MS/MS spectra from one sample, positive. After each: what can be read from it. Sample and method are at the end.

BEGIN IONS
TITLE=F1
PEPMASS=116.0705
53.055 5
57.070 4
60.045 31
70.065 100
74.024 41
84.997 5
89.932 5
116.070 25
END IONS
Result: [M+H]+ of C5H9NO2; probably Proline, O=C(O)C1CCCN1 or a near isomer. Likely class: Carboxylic acids and derivatives. Observed at 369 s.
Peak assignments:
- 57.070 C4H9+ (loss of CHNO2)
- 60.045 C2H6NO+ (loss of C3H4O)
- 70.065 C4H8N+ (loss of CH2O2)
- 74.024 C2H4NO2+ (loss of C3H6)
- 116.070 precursor
Chance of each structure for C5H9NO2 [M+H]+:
- Proline, O=C(O)C1CCCN1 (41%)
- other (59%)

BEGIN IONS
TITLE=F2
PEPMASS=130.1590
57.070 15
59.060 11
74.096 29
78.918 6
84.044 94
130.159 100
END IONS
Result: The ion is C8H20N+. Observed at 369 s.

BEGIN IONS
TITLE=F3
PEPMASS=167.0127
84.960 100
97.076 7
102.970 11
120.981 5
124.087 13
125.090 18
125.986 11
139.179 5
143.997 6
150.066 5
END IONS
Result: Likely calcium adduct ion: CaC5H7N2O2+. Observed at 369 s.

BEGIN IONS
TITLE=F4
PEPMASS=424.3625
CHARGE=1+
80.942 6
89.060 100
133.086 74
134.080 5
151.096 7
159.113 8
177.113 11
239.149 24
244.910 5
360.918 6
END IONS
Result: [M+NH4]+ of C22H46O6; probably Laureth-5, CCCCCCCCCCCCOCCOCCOCCOCCOCCO or a near isomer. Likely class: Organooxygen compounds. Observed at 371 s.
Peak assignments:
- 151.096 C6H15O4+
- 239.149 C10H23O6+
Chance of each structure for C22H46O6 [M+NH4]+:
- Laureth-5, CCCCCCCCCCCCOCCOCCOCCOCCOCCO (34%)
- CCCCCCCCCCC(C)OCCOCCOCCOCCOCCO (6%)
- other (60%)

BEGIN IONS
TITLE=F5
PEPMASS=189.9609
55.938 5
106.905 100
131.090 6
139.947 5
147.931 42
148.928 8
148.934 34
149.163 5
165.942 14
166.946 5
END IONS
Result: Reads as inorganic or metal-containing ion. Observed at 372 s.

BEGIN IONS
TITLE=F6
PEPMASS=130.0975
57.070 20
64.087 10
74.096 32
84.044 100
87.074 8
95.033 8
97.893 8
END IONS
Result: C5H12N3O+; most likely C5H11N3O as [M+H]+. No structure assigned. Observed at 373 s.
Peak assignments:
- 57.070 C4H9+ (loss of CH3N3O)
- 74.096 C4H12N+ (loss of CN2O)
- 84.044 C4H6NO+ (loss of CH6N2)

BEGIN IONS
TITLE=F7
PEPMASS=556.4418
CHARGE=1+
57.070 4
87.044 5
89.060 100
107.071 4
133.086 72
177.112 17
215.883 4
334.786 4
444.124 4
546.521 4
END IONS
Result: Tentatively Octaethylene glycol monododecyl ether, CCCCCCCCCCCCOCCOCCOCCOCCOCCOCCOCCOCCO or a related isomer (C28H58O9, [M+NH4]+). Likely class: Organooxygen compounds. Observed at 375 s.
Peak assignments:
- 87.044 C4H7O2+
- 89.060 C4H9O2+
- 107.071 C4H11O3+
- 133.086 C6H13O3+
- 177.112 C8H17O4+
Chance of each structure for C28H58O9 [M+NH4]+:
- Octaethylene glycol monododecyl ether, CCCCCCCCCCCCOCCOCCOCCOCCOCCOCCOCCOCCO (41%)
- other (59%)

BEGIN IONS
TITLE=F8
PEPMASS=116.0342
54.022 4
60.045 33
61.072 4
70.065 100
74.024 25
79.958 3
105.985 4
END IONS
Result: Losses from the precursor: C2H2O to 74.024. Fragments with one fitting formula: 74.024 C2H4NO2+, 60.045 C2H6NO+. Observed at 375 s.

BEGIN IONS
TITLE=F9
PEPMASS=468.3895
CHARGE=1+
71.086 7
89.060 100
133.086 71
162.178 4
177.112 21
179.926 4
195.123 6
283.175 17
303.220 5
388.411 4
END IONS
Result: C24H54NO7+; most likely C24H50O7 as [M+NH4]+. No structure assigned. Likely class: Organooxygen compounds. Observed at 375 s.
Peak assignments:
- 71.086 C5H11+
- 195.123 C8H19O5+
- 283.175 C12H27O7+
Chance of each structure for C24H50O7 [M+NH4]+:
- Hexaethylene glycol monododecyl ether, CCCCCCCCCCCCOCCOCCOCCOCCOCCOCCO (9%)
- CCCCCCCCCCC(C)OCCOCCOCCOCCOCCOCCO (in silico) (5%)
- CCCCCCCC(CCCC)OCCOCCOCCOCCOCCOCCO (4%)
- other (82%)

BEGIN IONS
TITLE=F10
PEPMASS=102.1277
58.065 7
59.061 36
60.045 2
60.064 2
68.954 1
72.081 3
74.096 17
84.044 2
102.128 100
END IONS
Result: The ion is C6H16N+. Observed at 376 s.

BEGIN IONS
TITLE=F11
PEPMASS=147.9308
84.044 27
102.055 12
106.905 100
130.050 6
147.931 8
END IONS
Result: Unassigned. Observed at 376 s.

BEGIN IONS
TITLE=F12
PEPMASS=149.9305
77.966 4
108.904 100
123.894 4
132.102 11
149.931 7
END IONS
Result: Reads as inorganic or metal-containing ion. Observed at 377 s.

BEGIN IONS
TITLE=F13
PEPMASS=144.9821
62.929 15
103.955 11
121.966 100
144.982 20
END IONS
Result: Reads as inorganic or metal-containing ion. Observed at 377 s.

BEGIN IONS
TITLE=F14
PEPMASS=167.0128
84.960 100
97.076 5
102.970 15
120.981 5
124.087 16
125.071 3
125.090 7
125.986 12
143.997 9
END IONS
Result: Likely calcium adduct ion: CaC5H7N2O2+. Observed at 379 s.

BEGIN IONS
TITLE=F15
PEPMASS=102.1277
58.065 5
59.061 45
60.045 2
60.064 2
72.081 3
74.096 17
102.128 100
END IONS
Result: The ion is C6H16N+. Observed at 386 s.

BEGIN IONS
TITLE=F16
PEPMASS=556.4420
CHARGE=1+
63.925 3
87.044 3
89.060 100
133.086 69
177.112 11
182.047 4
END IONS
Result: Tentatively Octaethylene glycol monododecyl ether, CCCCCCCCCCCCOCCOCCOCCOCCOCCOCCOCCOCCO or a related isomer (C28H58O9, [M+NH4]+). Likely class: Organooxygen compounds. Observed at 387 s.
Peak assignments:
- 89.060 C4H9O2+
- 133.086 C6H13O3+
- 177.112 C8H17O4+
Chance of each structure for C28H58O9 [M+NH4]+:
- Octaethylene glycol monododecyl ether, CCCCCCCCCCCCOCCOCCOCCOCCOCCOCCOCCOCCO (41%)
- other (59%)

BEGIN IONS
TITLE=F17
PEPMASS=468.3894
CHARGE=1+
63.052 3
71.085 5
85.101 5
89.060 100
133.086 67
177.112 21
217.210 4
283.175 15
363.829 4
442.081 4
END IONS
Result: C24H54NO7+; most likely C24H50O7 as [M+NH4]+. No structure assigned. Likely class: Organooxygen compounds. Observed at 387 s.
Peak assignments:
- 71.085 C5H11+
- 85.101 C6H13+
- 283.175 C12H27O7+
Chance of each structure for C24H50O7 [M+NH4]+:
- Hexaethylene glycol monododecyl ether, CCCCCCCCCCCCOCCOCCOCCOCCOCCOCCO (9%)
- CCCCCCCCCCC(C)OCCOCCOCCOCCOCCOCCO (in silico) (5%)
- CCCCCCCC(CCCC)OCCOCCOCCOCCOCCOCCO (4%)
- other (82%)

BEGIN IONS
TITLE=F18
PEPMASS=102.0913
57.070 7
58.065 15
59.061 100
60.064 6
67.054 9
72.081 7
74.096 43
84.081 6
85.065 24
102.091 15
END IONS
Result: The ion is C5H12NO+. Observed at 390 s.

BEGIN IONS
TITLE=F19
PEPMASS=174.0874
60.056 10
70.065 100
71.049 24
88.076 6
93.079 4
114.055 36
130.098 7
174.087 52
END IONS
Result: Tentatively 2-oxoarginine, N=C(N)NCCCC(=O)C(=O)O (C6H11N3O3, [M+H]+). Likely class: Carboxylic acids and derivatives. Observed at 391 s.
Peak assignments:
- 70.065 C4H8N+
- 71.049 C4H7O+
- 88.076 C4H10NO+ (loss of C2H2N2O2)
- 114.055 C5H8NO2+ (loss of CH4N2O)
- 130.098 C5H12N3O+ (loss of CO2)
- 174.087 precursor
Chance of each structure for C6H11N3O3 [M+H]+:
- 2-oxoarginine, N=C(N)NCCCC(=O)C(=O)O (69%)
- other (31%)

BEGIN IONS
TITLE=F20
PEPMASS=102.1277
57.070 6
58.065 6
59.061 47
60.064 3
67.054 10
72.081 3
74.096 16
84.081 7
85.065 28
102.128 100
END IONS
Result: C6H16N+; most likely C6H15N as [M+H]+. No structure assigned. Observed at 395 s.

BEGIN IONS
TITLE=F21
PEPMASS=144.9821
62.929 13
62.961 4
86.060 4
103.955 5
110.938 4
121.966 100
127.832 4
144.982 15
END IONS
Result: Reads as inorganic or metal-containing ion. This scan alone may not settle the call. Observed at 396 s.

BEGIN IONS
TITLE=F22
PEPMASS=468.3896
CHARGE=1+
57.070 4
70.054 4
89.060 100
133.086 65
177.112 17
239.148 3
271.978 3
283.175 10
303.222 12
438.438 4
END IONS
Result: C24H54NO7+; most likely C24H50O7 as [M+NH4]+. No structure assigned. Likely class: Organooxygen compounds. Observed at 397 s.
Peak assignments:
- 283.175 C12H27O7+
Chance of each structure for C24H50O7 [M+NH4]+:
- Hexaethylene glycol monododecyl ether, CCCCCCCCCCCCOCCOCCOCCOCCOCCOCCO (9%)
- CCCCCCCCCCC(C)OCCOCCOCCOCCOCCOCCO (in silico) (5%)
- CCCCCCCC(CCCC)OCCOCCOCCOCCOCCOCCO (4%)
- other (82%)

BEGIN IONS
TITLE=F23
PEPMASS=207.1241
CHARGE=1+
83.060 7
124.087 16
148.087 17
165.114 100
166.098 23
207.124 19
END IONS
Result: C10H15N4O+; most likely C10H14N4O as [M+H]+. No structure assigned. Observed at 398 s.
Peak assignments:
- 83.060 C4H7N2+
- 124.087 C6H10N3+ (loss of C4H5NO)
- 148.087 C8H10N3+ (loss of C2H5NO)
- 165.114 C8H13N4+ (loss of C2H2O)
- 166.098 C8H12N3O+ (loss of C2H3N)
- 207.124 precursor

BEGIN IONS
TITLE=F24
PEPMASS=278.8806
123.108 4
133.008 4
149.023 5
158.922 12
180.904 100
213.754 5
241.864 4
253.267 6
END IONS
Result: Reads as inorganic or metal-containing ion. Observed at 400 s.

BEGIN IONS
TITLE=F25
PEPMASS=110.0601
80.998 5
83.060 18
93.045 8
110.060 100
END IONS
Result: Ion formula probably C6H8NO+. Observed at 400 s.

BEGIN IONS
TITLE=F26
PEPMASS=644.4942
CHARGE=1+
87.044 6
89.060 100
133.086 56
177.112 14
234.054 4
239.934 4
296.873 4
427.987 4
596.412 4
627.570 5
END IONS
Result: C32H70NO11+; most likely C32H66O11 as [M+NH4]+. No structure assigned. Likely class: Organooxygen compounds. Observed at 403 s.
Peak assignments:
- 87.044 C4H7O2+
- 89.060 C4H9O2+
- 133.086 C6H13O3+
- 177.112 C8H17O4+
Chance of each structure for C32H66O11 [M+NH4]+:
- CCCCCCCCCCCCOCCOCCOCCOCCOCCOCCOCCOCCOCCOCCO (20%)
- CC(C)CC(C)CC(CC(C)C)OCCOCCOCCOCCOCCOCCOCCOCCOCCOCCO (6%)
- CCCCCCCCCCC(C)OCCOCCOCCOCCOCCOCCOCCOCCOCCOCCO (in silico) (4%)
- other (70%)

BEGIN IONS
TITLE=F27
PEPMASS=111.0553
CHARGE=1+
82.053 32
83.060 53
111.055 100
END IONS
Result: Likely Imidazole-4-acetaldehyde, O=CCc1c[nH]cn1 (C5H6N2O, [M+H]+). Likely class: Azoles. Observed at 404 s.
Peak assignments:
- 83.060 C4H7N2+ (loss of CO)
- 111.055 precursor
Chance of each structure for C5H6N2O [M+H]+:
- Imidazole-4-acetaldehyde, O=CCc1c[nH]cn1 (74%)
- other (26%)

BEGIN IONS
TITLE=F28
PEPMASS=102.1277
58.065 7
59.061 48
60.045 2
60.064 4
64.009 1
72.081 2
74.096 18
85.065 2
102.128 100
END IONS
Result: The ion is C6H16N+. Observed at 405 s.

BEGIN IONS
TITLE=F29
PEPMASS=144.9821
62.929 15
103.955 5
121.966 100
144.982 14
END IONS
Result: Reads as inorganic or metal-containing ion. Observed at 406 s.

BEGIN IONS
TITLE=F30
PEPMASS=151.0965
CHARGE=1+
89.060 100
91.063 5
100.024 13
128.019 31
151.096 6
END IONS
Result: C6H15O4+; most likely C6H14O4 as [M+H]+. No structure assigned. Observed at 406 s.
Peak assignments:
- 89.060 C4H9O2+ (loss of C2H6O2)
- 151.096 precursor
Chance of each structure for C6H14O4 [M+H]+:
- Triethylene glycol, OCCOCCOCCO (41%)
- other (59%)

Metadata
Organism: Komagataella phaffii
MS platform: Q Exactive HF
Method: HILIC BEH Amide, positive mode, ddMS2, Q Exactive HF
Carbon isotope: 12C (unlabelled)
Title: Komagataella phaffii metabolites BEH Amide 10mM HCOONH4 15min
MassIVE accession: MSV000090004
